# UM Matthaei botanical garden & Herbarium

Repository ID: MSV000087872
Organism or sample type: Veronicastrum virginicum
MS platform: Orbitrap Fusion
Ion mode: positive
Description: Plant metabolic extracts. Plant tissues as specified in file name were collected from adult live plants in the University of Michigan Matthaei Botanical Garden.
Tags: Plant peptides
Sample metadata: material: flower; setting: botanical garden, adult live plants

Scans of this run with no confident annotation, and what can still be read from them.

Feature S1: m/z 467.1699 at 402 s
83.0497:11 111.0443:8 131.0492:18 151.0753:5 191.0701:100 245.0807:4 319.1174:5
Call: C26H27O8+; most likely C26H26O8 as [M+H]+. No structure assigned.
Peak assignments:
  m/z 83.0497 C5H7O+
  m/z 111.0443 C6H7O2+
  m/z 151.0753 C9H11O2+
  m/z 191.0701 C11H11O3+
  m/z 245.0807 C14H13O4+
  m/z 319.1174 C17H19O6+
Structure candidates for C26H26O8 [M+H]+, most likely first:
  0.14 COc1ccc(C=CC(=O)OC2COC3C(OC(=O)C=Cc4ccccc4)COC23)cc1OC (in silico)
  0.86 something else

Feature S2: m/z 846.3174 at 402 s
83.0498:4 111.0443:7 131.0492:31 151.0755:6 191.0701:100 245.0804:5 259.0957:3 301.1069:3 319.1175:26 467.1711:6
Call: Tentative composition C41H52NO18+.
Peak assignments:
  m/z 83.0498 C5H7O+
  m/z 111.0443 C6H7O2+
  m/z 151.0755 C9H11O2+
  m/z 191.0701 C11H11O3+
  m/z 245.0804 C14H13O4+
  m/z 319.1175 C17H19O6+
  m/z 467.1711 C26H27O8+

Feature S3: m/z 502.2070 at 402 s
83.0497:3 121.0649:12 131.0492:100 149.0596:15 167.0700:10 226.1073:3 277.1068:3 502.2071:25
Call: Tentative composition C26H32NO9+.
Peak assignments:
  m/z 121.0649 C8H9O+
  m/z 149.0596 C9H9O2+
  m/z 167.0700 C9H11O3+
  m/z 502.2071 C26H32NO9+ (precursor)

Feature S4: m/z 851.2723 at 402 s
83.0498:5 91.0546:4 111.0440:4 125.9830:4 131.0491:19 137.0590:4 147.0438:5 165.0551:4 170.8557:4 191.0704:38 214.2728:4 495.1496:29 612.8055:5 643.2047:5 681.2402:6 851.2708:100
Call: By mass alone: 91.0546 C7H7+, 83.0498 C5H7O+.

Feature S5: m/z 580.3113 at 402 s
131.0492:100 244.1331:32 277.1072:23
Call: Tentative composition C30H46NO10+.
Peak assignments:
  m/z 244.1331 C15H18NO2+
  m/z 277.1072 C15H17O5+

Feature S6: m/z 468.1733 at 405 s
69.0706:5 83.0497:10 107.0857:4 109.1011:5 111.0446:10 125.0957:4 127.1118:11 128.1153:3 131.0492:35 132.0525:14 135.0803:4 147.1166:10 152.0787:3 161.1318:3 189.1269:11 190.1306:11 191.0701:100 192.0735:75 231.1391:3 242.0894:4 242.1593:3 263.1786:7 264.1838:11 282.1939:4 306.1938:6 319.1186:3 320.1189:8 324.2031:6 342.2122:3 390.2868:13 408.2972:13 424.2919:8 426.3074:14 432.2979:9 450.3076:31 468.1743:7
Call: Tentative composition C26H27O8+. The selected precursor is its M+1 isotope peak.

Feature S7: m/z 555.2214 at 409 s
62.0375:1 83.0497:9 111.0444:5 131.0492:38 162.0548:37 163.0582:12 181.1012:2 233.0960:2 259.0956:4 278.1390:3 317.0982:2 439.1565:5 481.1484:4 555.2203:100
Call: By mass alone: 111.0444 C6H7O2+, 83.0497 C5H7O+.

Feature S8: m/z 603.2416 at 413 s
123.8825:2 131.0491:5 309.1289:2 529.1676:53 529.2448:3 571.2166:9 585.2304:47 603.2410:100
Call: Candidate ion formulas, none certain: C29H40NaO12+ (score 0.83, explains 70%). Top candidate: [M+Na]+ of C29H40O12. Under C29H40NaO12+: peaks explained: 585.2304 C29H38NaO11+, 571.2166 C28H36NaO11+, 529.2448 C29H37O9+, 529.1676 C25H30NaO11+, 309.1289 C23H17O+. Mass differences fit H2O to 585.2304, CH4O to 571.2166.

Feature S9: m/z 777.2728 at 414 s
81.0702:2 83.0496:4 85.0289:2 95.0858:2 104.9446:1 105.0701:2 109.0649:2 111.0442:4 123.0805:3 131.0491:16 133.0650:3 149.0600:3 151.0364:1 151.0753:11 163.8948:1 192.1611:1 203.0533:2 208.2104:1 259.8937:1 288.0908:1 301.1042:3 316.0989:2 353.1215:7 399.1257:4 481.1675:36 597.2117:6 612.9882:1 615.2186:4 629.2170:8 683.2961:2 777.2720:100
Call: Mass differences fit C6H12O6 to 597.2117. By mass alone: 105.0701 C8H9+, 85.0289 C4H5O2+, 83.0496 C5H7O+, 81.0702 C6H9+.

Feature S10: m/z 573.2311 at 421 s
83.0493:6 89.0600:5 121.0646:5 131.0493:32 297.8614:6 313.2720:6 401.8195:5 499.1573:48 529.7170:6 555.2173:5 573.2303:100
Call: Tentative composition C28H38NaO11+.
Peak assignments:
  m/z 83.0493 C5H7O+
  m/z 89.0600 C4H9O2+
  m/z 121.0646 C8H9O+
  m/z 499.1573 C24H28NaO10+ (loss of C4H10O)
  m/z 573.2303 C28H38NaO11+ (precursor)

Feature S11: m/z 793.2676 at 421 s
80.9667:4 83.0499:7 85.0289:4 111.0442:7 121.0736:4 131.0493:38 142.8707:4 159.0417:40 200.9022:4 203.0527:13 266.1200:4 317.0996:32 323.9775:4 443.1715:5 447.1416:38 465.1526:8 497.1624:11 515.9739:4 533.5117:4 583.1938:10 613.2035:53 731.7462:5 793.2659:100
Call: Mass differences fit C6H12O6 to 613.2035. By mass alone: 85.0289 C4H5O2+, 83.0499 C5H7O+.

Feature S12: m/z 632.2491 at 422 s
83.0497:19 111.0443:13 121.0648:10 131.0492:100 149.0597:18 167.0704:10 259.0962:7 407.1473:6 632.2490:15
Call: Candidate ion formulas, none certain: C35H38NO10+ (score 0.48, explains 93%). By mass alone: 111.0443 C6H7O2+, 83.0497 C5H7O+.

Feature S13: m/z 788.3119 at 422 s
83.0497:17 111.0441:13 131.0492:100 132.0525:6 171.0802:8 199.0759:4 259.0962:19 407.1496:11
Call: Tentative composition C39H50NO16+.
Peak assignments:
  m/z 83.0497 C5H7O+
  m/z 111.0441 C6H7O2+
  m/z 171.0802 C12H11O+
  m/z 199.0759 C13H11O2+
  m/z 259.0962 C15H15O4+
  m/z 407.1496 C24H23O6+

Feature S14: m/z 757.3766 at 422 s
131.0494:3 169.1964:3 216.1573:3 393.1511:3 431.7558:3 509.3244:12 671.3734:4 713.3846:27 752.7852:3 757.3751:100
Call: Tentative composition C39H58NaO13+.

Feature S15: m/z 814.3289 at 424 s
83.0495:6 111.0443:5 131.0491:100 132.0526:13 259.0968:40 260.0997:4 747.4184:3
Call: By mass alone: 111.0443 C6H7O2+, 83.0495 C5H7O+.
